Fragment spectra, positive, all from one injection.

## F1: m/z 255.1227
241.144   71
237.185   42
237.164   33
237.149   39
223.133   100
223.097   27 [C12H15O4+]
223.076   20
205.122   97
195.138   92
195.102   46 [C11H15O3+]
191.107   31 [C12H15O2+]
181.123   23 [C11H17O2+]
177.128   67 [C12H17O+]
177.091   20 [C11H13O2+]
167.143   74 [C11H19O+]
167.107   29 [C10H15O2+]
163.112   66 [C11H15O+]
159.117   28 [C12H15+]
153.091   25 [C9H13O2+]
149.133   41 [C11H17+]
149.096   55 [C10H13O+]
145.102   26 [C11H13+]
139.076   19 [C8H11O2+]
137.096   21 [C9H13O+]
135.117   47 [C10H15+]
135.081   40 [C9H11O+]
133.101   44 [C10H13+]
123.080   40 [C8H11O+]
121.101   53 [C9H13+]
119.086   68 [C9H11+]
111.044   43 [C6H7O2+]
109.101   30 [C8H13+]
107.086   59 [C8H11+]
95.085   33 [C7H11+]
93.070   22 [C7H9+]
81.070   33 [C6H9+]
Result: The ion is C13H19O5+. Possibly formed in the source. tR 19.5 min.

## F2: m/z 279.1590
279.158   13 [C16H23O4+ precursor]
261.185   5
261.148   4
247.133   7 [C15H19O3+]
233.154   3
229.122   2
219.174   3
219.138   5 [C14H19O2+]
219.102   2
205.123   4 [C13H17O2+]
205.086   2
201.127   3
187.112   4
173.133   5 [C13H17+]
167.034   3
159.117   3
151.112   2
149.133   2
149.096   2
149.023   100 [C8H5O3+]
147.117   2
145.101   2
133.101   2
123.117   2
123.080   2
121.101   3
109.101   3
107.085   3
95.085   2
93.070   2
81.070   2
57.070   5 [C4H9+]
Result: Likely formula C16H22O4 ([M+H]+, ion C16H23O4+). Likely class: Benzene and substituted derivatives. tR 19.5 min.
Structure candidates for C16H22O4 [M+H]+, most likely first: Dibutyl phthalate, CCCCOC(=O)c1ccccc1C(=O)OCCCC: 30%; Diisobutyl phthalate, CC(C)COC(=O)c1ccccc1C(=O)OCC(C)C: 7%; Octyl hydrogen phthalate, CCCCCCCCOC(=O)c1ccccc1C(=O)O: 4%; other: 59%

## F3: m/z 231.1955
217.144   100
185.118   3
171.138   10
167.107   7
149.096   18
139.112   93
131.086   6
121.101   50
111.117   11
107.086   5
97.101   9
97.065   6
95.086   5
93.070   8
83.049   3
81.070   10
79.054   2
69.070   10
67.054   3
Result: Likely formula C13H26O3 ([M+H]+, ion C13H27O3+). Much of the strong signal is not assigned to this ion. tR 19.5 min.

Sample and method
Source given for the study: environmental samples
Material: algae extract 15% in marine DOM
Extract: PPL solid-phase extraction
Method: laboratory 24
Project: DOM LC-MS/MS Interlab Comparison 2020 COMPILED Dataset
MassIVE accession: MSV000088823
